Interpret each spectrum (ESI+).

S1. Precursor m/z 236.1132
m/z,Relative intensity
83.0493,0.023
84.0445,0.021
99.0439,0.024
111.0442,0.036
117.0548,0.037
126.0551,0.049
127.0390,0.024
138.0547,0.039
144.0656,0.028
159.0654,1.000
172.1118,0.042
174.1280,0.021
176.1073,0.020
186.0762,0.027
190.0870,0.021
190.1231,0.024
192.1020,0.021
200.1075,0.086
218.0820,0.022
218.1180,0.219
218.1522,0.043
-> [M+NH4]+ of C9H14O6, probably triacetin, CC(=O)OCC(COC(C)=O)OC(C)=O. It comes off at 2.2 min.
Peaks: 159.0654: C7H11O4+ (loss of C2H7NO2)
Candidates for C9H14O6 [M+NH4]+, with the chance of each: 80% triacetin, CC(=O)OCC(COC(C)=O)OC(C)=O; 4% 1,1-diacetyloxypropan-2-yl acetate, CC(=O)OC(C)C(OC(C)=O)OC(C)=O; 16% something else

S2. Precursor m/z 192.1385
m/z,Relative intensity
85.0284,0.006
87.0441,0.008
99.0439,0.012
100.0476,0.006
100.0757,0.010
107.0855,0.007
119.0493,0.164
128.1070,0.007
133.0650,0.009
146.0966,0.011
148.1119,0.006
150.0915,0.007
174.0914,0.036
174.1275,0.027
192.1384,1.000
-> [M+H]+ of C12H17NO, probably DEET, CCN(CC)C(=O)c1cccc(C)c1. Class: Benzene and substituted derivatives. It comes off at 2.0 min.
Peaks: 100.0757: C5H10NO+ (*C(=O)N(CC)CC); 119.0493: C8H7O+ (*C(=O)c1cccc(C)c1); 128.1070: C7H14NO+ (loss of C5H4); 133.0650: C9H9O+ (loss of C3H9N); 146.0966: C10H12N+ (loss of C2H6O); 150.0915: C9H12NO+ (loss of C3H6); 174.1275: C12H16N+ (loss of H2O); 192.1384: C12H18NO+ precursor
Candidates for C12H17NO [M+H]+, with the chance of each: 79% DEET, CCN(CC)C(=O)c1cccc(C)c1; 21% something else

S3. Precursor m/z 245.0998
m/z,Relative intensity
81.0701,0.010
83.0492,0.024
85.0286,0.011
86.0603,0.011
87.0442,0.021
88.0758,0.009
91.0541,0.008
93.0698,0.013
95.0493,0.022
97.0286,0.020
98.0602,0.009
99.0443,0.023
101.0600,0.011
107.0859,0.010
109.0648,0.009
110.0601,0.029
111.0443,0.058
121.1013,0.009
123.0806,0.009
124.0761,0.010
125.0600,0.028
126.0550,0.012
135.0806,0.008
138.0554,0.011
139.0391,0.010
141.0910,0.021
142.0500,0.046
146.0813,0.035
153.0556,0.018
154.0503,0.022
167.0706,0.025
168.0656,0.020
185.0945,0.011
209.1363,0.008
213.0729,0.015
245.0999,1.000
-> Best ion formula, uncertain: C9H18NaO6+. It comes off at 1.9 min.
Peaks: 81.0701: C6H9+ (loss of C3H9NaO6); 83.0492: C5H7O+ (loss of C4H11NaO5); 85.0286: C4H5O2+ (loss of C5H13NaO4); 87.0442: C4H7O2+ (loss of C5H11NaO4); 91.0541: C7H7+ (loss of C2H11NaO6); 93.0698: C7H9+ (loss of C2H9NaO6); 95.0493: C6H7O+ (loss of C3H11NaO5); 97.0286: C5H5O2+ (loss of C4H13NaO4); 99.0443: C5H7O2+ (loss of C4H11NaO4); 101.0600: C5H9O2+ (loss of C4H9NaO4); 107.0859: C8H11+ (loss of CH7NaO6); 109.0648: C7H9O+ (loss of C2H9NaO5); 111.0443: C6H7O2+ (loss of C3H11NaO4); 123.0806: C8H11O+ (loss of CH7NaO5); 125.0600: C7H9O2+ (loss of C2H9NaO4); 139.0391: C7H7O3+ (loss of C2H11NaO3); 141.0910: C8H13O2+ (loss of CH5NaO4); 153.0556: C8H9O3+ (loss of CH9NaO3); 167.0706: C9H11O3+ (loss of H7NaO3); 213.0729: C8H14NaO5+ (loss of CH4O); 245.0999: C9H18NaO6+ precursor

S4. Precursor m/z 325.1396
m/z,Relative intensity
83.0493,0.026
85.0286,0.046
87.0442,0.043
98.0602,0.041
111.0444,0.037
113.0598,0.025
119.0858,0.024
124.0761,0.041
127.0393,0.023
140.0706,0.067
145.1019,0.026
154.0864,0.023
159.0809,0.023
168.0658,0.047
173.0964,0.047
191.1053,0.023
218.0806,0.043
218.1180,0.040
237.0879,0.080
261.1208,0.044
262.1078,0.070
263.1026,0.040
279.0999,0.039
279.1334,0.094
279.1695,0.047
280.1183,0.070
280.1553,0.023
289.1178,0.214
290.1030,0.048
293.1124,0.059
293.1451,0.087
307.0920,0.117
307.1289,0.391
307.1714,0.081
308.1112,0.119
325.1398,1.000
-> Ion C15H21N2O6+, likely [M+H]+ of C15H20N2O6; structure open. It comes off at 2.0 min.
Peaks: 83.0493: C5H7O+; 85.0286: C4H5O2+; 87.0442: C4H7O2+; 98.0602: C5H8NO+; 111.0444: C6H7O2+; 113.0598: C6H9O2+; 119.0858: C9H11+; 124.0761: C7H10NO+; 127.0393: C6H7O3+ (loss of C9H14N2O3); 140.0706: C7H10NO2+ (loss of C8H11NO4); 145.1019: C11H13+ (loss of C4H8N2O6); 154.0864: C8H12NO2+ (loss of C7H9NO4); 159.0809: C11H11O+ (loss of C4H10N2O5); 168.0658: C8H10NO3+ (loss of C7H11NO3); 173.0964: C12H13O+ (loss of C3H8N2O5); 218.0806: C12H12NO3+ (loss of C3H9NO3); 218.1180: C13H16NO2+ (loss of C2H5NO4); 237.0879: C11H13N2O4+ (loss of C4H8O2); 262.1078: C14H16NO4+ (loss of CH5NO2); 263.1026: C13H15N2O4+ (loss of C2H6O2); 279.1334: C14H19N2O4+ (loss of CH2O2); 280.1183: C14H18NO5+ (loss of CH3NO); 289.1178: C15H17N2O4+ (loss of 2 H2O); 290.1030: C15H16NO5+ (loss of H2O + NH3); 293.1124: C14H17N2O5+ (loss of CH4O); 307.1289: C15H19N2O5+ (loss of H2O); 325.1398: C15H21N2O6+ precursor

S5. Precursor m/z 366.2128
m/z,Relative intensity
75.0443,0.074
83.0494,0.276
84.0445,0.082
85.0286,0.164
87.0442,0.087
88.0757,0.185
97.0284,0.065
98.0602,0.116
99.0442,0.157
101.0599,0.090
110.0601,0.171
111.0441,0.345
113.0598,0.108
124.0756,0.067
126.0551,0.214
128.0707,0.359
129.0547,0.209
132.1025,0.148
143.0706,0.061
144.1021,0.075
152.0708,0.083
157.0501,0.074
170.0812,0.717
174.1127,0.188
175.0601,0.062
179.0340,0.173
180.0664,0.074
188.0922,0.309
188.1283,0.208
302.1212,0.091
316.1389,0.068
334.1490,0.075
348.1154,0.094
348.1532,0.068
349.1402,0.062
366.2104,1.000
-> Ion C16H32NO8+, likely [M+H]+ of C16H31NO8; structure open. It comes off at 1.8 min.
Peaks: 75.0443: C3H7O2+; 83.0494: C5H7O+; 84.0445: C4H6NO+; 85.0286: C4H5O2+; 87.0442: C4H7O2+; 88.0757: C4H10NO+; 97.0284: C5H5O2+; 98.0602: C5H8NO+; 99.0442: C5H7O2+; 101.0599: C5H9O2+; 110.0601: C6H8NO+; 111.0441: C6H7O2+; 113.0598: C6H9O2+; 124.0756: C7H10NO+; 126.0551: C6H8NO2+; 128.0707: C6H10NO2+; 129.0547: C6H9O3+; 132.1025: C6H14NO2+; 143.0706: C7H11O3+; 144.1021: C7H14NO2+; 152.0708: C8H10NO2+; 157.0501: C7H9O4+; 170.0812: C8H12NO3+ (loss of C8H20O5); 174.1127: C8H16NO3+ (loss of C8H16O5); 175.0601: C7H11O5+ (loss of C9H21NO3); 179.0340: C9H7O4+ (loss of C7H25NO4); 180.0664: C9H10NO3+ (loss of C7H22O5); 188.0922: C8H14NO4+ (loss of C8H18O4); 188.1283: C9H18NO3+ (loss of C7H14O5); 366.2104: C16H32NO8+ precursor

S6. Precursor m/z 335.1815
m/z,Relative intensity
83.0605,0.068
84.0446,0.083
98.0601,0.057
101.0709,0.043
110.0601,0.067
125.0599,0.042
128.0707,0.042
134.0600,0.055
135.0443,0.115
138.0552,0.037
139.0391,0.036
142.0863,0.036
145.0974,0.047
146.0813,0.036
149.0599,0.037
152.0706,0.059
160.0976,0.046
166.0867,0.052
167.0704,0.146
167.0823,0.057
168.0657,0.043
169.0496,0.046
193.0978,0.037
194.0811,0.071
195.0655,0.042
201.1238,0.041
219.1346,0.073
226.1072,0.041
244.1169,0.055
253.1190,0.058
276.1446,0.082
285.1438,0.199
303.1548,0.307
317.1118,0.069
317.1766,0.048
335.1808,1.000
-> Precursor loses CH4O to 303.1548, C3H9NO2 to 244.1169. Fragments with one fitting formula: 160.0976 C7H14NO3+, 146.0813 C6H12NO3+, 145.0974 C6H13N2O2+, 142.0863 C7H12NO2+, 139.0391 C7H7O3+, 128.0707 C6H10NO2+, 125.0599 C7H9O2+, 110.0601 C6H8NO+, 101.0709 C4H9N2O+, 98.0601 C5H8NO+, 84.0446 C4H6NO+, 83.0605 C4H7N2+. Often a marker: 84.0446 (glutamate or glutamine fragment); isomers are possible. Formula candidates: C14H27N2O7+ (score 0.32, explains 79%). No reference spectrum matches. It comes off at 1.9 min.

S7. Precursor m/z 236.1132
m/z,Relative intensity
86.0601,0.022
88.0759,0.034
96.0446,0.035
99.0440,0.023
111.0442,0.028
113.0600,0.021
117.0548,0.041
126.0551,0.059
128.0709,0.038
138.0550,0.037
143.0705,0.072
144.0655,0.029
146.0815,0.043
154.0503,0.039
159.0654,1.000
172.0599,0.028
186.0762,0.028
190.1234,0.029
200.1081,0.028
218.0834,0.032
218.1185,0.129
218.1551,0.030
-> [M+NH4]+ of C9H14O6, probably triacetin, CC(=O)OCC(COC(C)=O)OC(C)=O. It comes off at 2.1 min.
Peaks: 117.0548: C5H9O3+ (loss of C4H9NO3); 143.0705: C7H11O3+ (loss of C2H7NO3); 159.0654: C7H11O4+ (loss of C2H7NO2)
Candidates for C9H14O6 [M+NH4]+, with the chance of each: 78% triacetin, CC(=O)OCC(COC(C)=O)OC(C)=O; 4% 1,1-diacetyloxypropan-2-yl acetate, CC(=O)OC(C)C(OC(C)=O)OC(C)=O; 18% something else

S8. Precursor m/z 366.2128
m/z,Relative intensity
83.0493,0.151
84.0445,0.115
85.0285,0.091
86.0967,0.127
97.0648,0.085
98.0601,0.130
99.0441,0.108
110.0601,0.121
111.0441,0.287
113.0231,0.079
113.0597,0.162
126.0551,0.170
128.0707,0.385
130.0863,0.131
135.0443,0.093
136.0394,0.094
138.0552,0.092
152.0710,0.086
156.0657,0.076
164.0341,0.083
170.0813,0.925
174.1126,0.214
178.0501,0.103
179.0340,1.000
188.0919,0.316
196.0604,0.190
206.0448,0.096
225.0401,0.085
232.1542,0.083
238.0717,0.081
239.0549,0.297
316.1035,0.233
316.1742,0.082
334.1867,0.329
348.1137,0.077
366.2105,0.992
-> Precursor loses CH4O to 334.1867. Fragments with one fitting formula: 174.1126 C8H16NO3+, 156.0657 C7H10NO3+, 152.0710 C8H10NO2+, 138.0552 C7H8NO2+, 130.0863 C6H12NO2+, 128.0707 C6H10NO2+, 126.0551 C6H8NO2+, 113.0597 C6H9O2+, 113.0231 C5H5O3+, 111.0441 C6H7O2+, 110.0601 C6H8NO+, 99.0441 C5H7O2+, 98.0601 C5H8NO+, 97.0648 C6H9O+, 86.0967 C5H12N+, 85.0285 C4H5O2+, 84.0445 C4H6NO+, 83.0493 C5H7O+. No confident formula. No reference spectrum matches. It comes off at 2.2 min.

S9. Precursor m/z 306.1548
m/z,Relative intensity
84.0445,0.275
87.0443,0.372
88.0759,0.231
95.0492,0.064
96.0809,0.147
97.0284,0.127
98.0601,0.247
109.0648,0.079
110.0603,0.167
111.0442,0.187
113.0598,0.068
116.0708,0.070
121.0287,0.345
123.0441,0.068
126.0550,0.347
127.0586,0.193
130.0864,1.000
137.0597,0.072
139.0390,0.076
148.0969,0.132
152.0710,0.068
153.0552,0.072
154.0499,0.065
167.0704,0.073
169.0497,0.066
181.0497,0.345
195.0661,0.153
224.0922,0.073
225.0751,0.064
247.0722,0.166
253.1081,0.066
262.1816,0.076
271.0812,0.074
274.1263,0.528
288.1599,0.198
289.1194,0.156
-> Best ion formula, uncertain: C13H24NO7+. The call may need more than this one scan. It comes off at 2.0 min.
Peaks: 87.0443: C4H7O2+; 95.0492: C6H7O+; 97.0284: C5H5O2+; 109.0648: C7H9O+ (loss of C6H15NO6); 111.0442: C6H7O2+ (loss of C7H17NO5); 113.0598: C6H9O2+ (loss of C7H15NO5); 121.0287: C7H5O2+ (loss of C6H19NO5); 123.0441: C7H7O2+ (loss of C6H17NO5); 137.0597: C8H9O2+ (loss of C5H15NO5); 139.0390: C7H7O3+ (loss of C6H17NO4); 152.0710: C8H10NO2+ (loss of C5H14O5); 153.0552: C8H9O3+ (loss of C5H15NO4); 154.0499: C7H8NO3+ (loss of C6H16O4); 167.0704: C9H11O3+ (loss of C4H13NO4); 195.0661: C10H11O4+ (loss of C3H13NO3); 224.0922: C11H14NO4+ (loss of C2H10O3); 225.0751: C11H13O5+ (loss of C2H11NO2); 253.1081: C13H17O5+ (loss of 2 H2O + NH3)

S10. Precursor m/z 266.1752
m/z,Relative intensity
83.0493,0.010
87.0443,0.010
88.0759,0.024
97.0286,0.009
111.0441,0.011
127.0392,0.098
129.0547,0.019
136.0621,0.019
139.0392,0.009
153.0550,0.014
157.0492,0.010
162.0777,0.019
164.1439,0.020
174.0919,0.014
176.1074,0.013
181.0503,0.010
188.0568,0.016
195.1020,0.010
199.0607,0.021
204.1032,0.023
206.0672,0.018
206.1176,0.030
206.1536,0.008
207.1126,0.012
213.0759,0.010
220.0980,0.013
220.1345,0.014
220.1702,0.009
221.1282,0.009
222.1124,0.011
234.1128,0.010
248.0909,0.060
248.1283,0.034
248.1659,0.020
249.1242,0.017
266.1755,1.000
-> Best ion formula, uncertain: C15H24NO3+. It comes off at 2.1 min.

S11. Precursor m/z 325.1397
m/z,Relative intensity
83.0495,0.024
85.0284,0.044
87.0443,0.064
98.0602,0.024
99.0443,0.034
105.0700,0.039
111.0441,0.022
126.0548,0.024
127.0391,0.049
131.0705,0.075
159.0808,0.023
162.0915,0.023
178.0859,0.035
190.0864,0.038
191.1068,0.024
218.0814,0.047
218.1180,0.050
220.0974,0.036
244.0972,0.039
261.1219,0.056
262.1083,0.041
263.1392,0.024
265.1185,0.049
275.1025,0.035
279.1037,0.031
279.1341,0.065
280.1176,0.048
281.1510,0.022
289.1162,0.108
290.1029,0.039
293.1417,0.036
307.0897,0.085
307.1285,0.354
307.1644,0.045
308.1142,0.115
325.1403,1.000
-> Ion C15H21N2O6+, likely [M+H]+ of C15H20N2O6; structure open. It comes off at 2.1 min.
Peaks: 83.0495: C5H7O+; 85.0284: C4H5O2+; 87.0443: C4H7O2+; 98.0602: C5H8NO+; 99.0443: C5H7O2+; 105.0700: C8H9+; 111.0441: C6H7O2+; 126.0548: C6H8NO2+ (loss of C9H13NO4); 127.0391: C6H7O3+ (loss of C9H14N2O3); 131.0705: C6H11O3+ (loss of C9H10N2O3); 159.0808: C11H11O+ (loss of C4H10N2O5); 162.0915: C10H12NO+ (loss of C5H9NO5); 178.0859: C10H12NO2+ (loss of C5H9NO4); 190.0864: C11H12NO2+ (loss of C4H9NO4); 191.1068: C12H15O2+ (loss of C3H6N2O4); 218.0814: C12H12NO3+ (loss of C3H9NO3); 218.1180: C13H16NO2+ (loss of C2H5NO4); 220.0974: C12H14NO3+ (loss of C3H7NO3); 244.0972: C14H14NO3+ (loss of CH7NO3); 262.1083: C14H16NO4+ (loss of CH5NO2); 263.1392: C14H19N2O3+ (loss of CH2O3); 265.1185: C13H17N2O4+ (loss of C2H4O2); 275.1025: C14H15N2O4+ (loss of CH6O2); 279.1341: C14H19N2O4+ (loss of CH2O2); 280.1176: C14H18NO5+ (loss of CH3NO); 290.1029: C15H16NO5+ (loss of H2O + NH3); 307.1285: C15H19N2O5+ (loss of H2O); 308.1142: C15H18NO6+ (loss of NH3); 325.1403: C15H21N2O6+ precursor

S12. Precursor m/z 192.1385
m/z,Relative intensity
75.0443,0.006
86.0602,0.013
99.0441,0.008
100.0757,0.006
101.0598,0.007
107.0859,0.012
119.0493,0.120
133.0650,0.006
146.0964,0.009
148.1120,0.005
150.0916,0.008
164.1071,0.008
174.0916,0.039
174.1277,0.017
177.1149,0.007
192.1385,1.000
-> [M+H]+ of C12H17NO, probably DEET, CCN(CC)C(=O)c1cccc(C)c1. It comes off at 2.1 min.
Peaks: 86.0602: C4H8NO+ (loss of C8H10); 100.0757: C5H10NO+ (*C(=O)N(CC)CC); 107.0859: C8H11+ (loss of C4H7NO); 119.0493: C8H7O+ (*C(=O)c1cccc(C)c1); 133.0650: C9H9O+ (loss of C3H9N); 146.0964: C10H12N+ (loss of C2H6O); 148.1120: C10H14N+ (loss of C2H4O); 150.0916: C9H12NO+ (loss of C3H6); 164.1071: C10H14NO+ (loss of C2H4); 174.1277: C12H16N+ (loss of H2O); 192.1385: C12H18NO+ precursor
Candidates for C12H17NO [M+H]+, with the chance of each: 78% DEET, CCN(CC)C(=O)c1cccc(C)c1; 22% something else

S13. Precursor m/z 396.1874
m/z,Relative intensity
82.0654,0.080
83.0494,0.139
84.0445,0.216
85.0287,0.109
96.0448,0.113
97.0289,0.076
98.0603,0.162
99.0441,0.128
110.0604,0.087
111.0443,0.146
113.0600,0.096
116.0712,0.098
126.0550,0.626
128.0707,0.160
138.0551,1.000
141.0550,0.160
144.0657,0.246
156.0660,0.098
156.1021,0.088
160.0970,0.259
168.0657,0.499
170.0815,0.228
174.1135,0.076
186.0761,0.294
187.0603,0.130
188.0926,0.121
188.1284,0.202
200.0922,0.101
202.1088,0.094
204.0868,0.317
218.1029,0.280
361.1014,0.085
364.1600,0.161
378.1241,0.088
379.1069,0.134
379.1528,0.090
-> [M+H]+ of C16H29NO10; a weak lead is COC1OC(C)C(OC2OC(CO)C(O)C(OC)C2NC(C)=O)C(O)C1O or something close to it. It comes off at 1.9 min.
Peaks: 82.0654: C5H8N+; 83.0494: C5H7O+; 84.0445: C4H6NO+; 85.0287: C4H5O2+; 96.0448: C5H6NO+; 97.0289: C5H5O2+; 98.0603: C5H8NO+; 99.0441: C5H7O2+; 110.0604: C6H8NO+; 111.0443: C6H7O2+; 113.0600: C6H9O2+; 116.0712: C5H10NO2+; 126.0550: C6H8NO2+; 128.0707: C6H10NO2+; 138.0551: C7H8NO2+; 141.0550: C7H9O3+; 144.0657: C6H10NO3+; 156.0660: C7H10NO3+; 156.1021: C8H14NO2+; 160.0970: C7H14NO3+; 168.0657: C8H10NO3+; 170.0815: C8H12NO3+; 174.1135: C8H16NO3+; 186.0761: C8H12NO4+; 187.0603: C8H11O5+; 188.0926: C8H14NO4+; 188.1284: C9H18NO3+; 200.0922: C9H14NO4+ (loss of C7H16O6); 204.0868: C8H14NO5+ (loss of C8H16O5); 218.1029: C9H16NO5+ (loss of C7H14O5); 364.1600: C15H26NO9+ (loss of CH4O)

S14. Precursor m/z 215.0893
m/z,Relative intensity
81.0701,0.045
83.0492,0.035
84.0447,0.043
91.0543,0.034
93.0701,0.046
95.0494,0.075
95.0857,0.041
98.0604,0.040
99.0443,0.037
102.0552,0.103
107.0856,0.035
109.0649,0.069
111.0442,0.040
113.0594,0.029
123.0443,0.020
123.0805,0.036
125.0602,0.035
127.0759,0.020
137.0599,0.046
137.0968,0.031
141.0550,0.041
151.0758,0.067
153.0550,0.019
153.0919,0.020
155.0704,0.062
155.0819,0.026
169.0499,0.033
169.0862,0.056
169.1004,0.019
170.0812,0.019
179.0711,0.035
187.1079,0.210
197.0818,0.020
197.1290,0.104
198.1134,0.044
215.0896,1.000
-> Best ion formula, uncertain: C8H16NaO5+. It comes off at 1.9 min.

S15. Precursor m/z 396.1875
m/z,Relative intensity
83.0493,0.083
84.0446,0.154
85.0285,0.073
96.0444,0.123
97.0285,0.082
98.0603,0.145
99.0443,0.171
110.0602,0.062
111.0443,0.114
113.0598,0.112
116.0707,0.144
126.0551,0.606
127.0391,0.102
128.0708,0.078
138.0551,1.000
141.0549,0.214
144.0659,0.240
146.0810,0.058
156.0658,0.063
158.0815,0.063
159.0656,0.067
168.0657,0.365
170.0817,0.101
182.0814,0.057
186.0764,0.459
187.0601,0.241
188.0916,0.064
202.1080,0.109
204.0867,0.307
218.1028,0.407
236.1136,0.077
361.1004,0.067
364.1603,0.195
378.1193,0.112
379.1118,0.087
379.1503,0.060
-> [M+H]+ of C16H29NO10; a weak lead is COC1OC(C)C(OC2OC(CO)C(O)C(OC)C2NC(C)=O)C(O)C1O or something close to it. Class: Organooxygen compounds. It comes off at 2.0 min.
Peaks: 83.0493: C5H7O+; 84.0446: C4H6NO+; 85.0285: C4H5O2+; 96.0444: C5H6NO+; 97.0285: C5H5O2+; 98.0603: C5H8NO+; 99.0443: C5H7O2+; 110.0602: C6H8NO+; 111.0443: C6H7O2+; 113.0598: C6H9O2+; 116.0707: C5H10NO2+; 126.0551: C6H8NO2+; 127.0391: C6H7O3+; 128.0708: C6H10NO2+; 138.0551: C7H8NO2+; 141.0549: C7H9O3+; 144.0659: C6H10NO3+; 146.0810: C6H12NO3+; 156.0658: C7H10NO3+; 158.0815: C7H12NO3+; 159.0656: C7H11O4+; 168.0657: C8H10NO3+; 170.0817: C8H12NO3+; 182.0814: C9H12NO3+; 186.0764: C8H12NO4+; 187.0601: C8H11O5+; 188.0916: C8H14NO4+; 202.1080: C9H16NO4+ (loss of C7H14O6); 204.0867: C8H14NO5+ (loss of C8H16O5); 218.1028: C9H16NO5+ (loss of C7H14O5); 236.1136: C9H18NO6+ (loss of C7H12O4); 364.1603: C15H26NO9+ (loss of CH4O)

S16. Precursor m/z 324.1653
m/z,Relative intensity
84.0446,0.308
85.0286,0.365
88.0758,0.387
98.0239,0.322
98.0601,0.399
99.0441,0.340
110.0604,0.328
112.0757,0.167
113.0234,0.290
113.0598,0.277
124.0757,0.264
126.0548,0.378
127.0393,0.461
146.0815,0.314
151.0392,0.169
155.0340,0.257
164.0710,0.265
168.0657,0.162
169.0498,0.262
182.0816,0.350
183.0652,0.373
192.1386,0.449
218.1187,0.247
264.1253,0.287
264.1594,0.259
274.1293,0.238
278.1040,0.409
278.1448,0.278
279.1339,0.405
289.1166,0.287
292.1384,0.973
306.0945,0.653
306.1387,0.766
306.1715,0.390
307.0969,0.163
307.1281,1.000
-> Best ion formula, uncertain: C13H26NO8+. This ion alone may not settle the call. It comes off at 2.2 min.
Peaks: 84.0446: C4H6NO+; 85.0286: C4H5O2+; 88.0758: C4H10NO+; 98.0239: C4H4NO2+; 98.0601: C5H8NO+; 99.0441: C5H7O2+; 110.0604: C6H8NO+; 112.0757: C6H10NO+; 113.0234: C5H5O3+; 113.0598: C6H9O2+; 124.0757: C7H10NO+; 126.0548: C6H8NO2+ (loss of C7H18O6); 127.0393: C6H7O3+ (loss of C7H19NO5); 146.0815: C6H12NO3+ (loss of C7H14O5); 151.0392: C8H7O3+ (loss of C5H19NO5); 155.0340: C7H7O4+ (loss of C6H19NO4); 164.0710: C9H10NO2+ (loss of C4H16O6); 168.0657: C8H10NO3+ (loss of C5H16O5); 169.0498: C8H9O4+ (loss of C5H17NO4); 192.1386: C12H18NO+ (loss of CH8O7); 274.1293: C12H20NO6+ (loss of CH6O2); 292.1384: C12H22NO7+ (loss of CH4O)

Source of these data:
Source given for the study: Coral reef
Run details: setting: coral reef, Mo'orea (mesocosm incubation); material: seawater exudate (dissolved organic matter)
Project: IIN - Coral Reef Metabolites Moorea
Repository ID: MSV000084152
